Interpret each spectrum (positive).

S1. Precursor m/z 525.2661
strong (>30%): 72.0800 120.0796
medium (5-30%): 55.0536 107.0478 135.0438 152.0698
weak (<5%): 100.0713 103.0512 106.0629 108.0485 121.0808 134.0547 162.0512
Small ions: 72.0800 C4H10N+, 55.0536 C4H7+. Retention time: 113 s.

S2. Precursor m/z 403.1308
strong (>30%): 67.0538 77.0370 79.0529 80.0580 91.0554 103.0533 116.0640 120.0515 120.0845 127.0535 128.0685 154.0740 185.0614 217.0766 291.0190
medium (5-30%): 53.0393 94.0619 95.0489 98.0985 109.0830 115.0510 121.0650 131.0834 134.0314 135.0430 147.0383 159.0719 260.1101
Tentative composition C19H24NaO8+. A better scan would help confirm this. Retention time: 104 s.
Peaks:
  53.0393 C4H5+
  67.0538 C5H7+
  91.0554 C7H7+
  95.0489 C6H7O+
  103.0533 C8H7+
  121.0650 C8H9O+
  127.0535 C10H7+
  135.0430 C8H7O2+

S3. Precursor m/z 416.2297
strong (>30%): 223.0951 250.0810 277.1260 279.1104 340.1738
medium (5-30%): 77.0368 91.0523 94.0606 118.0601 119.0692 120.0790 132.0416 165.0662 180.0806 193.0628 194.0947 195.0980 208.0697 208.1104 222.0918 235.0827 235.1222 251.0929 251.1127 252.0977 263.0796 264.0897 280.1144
Small ions: 119.0692 C5H11O3+. Retention time: 149 s.

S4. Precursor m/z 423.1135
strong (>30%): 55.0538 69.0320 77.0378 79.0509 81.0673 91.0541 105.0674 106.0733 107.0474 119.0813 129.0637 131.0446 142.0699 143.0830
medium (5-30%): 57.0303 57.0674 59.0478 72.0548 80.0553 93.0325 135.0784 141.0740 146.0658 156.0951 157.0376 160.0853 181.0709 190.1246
Small ions: 91.0541 C7H7+, 59.0478 C3H7O+, 55.0538 C4H7+. Retention time: 107 s.

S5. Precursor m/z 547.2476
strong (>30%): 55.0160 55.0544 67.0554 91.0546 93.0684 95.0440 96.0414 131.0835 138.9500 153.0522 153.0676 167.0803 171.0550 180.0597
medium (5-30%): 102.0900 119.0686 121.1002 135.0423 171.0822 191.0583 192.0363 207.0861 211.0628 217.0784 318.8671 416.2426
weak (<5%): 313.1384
Small ions: 119.0686 C5H11O3+, 91.0546 C7H7+, 67.0554 C5H7+, 55.0544 C4H7+, 55.0160 C3H3O+. Retention time: 114 s.

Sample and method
Organism or sample type: Antarctic bacteria
Acquired on: Agilent QTOF
Study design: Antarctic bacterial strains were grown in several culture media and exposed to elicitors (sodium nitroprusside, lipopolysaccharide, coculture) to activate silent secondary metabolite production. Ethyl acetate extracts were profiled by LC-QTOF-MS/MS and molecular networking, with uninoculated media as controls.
This injection: medium: ES
Data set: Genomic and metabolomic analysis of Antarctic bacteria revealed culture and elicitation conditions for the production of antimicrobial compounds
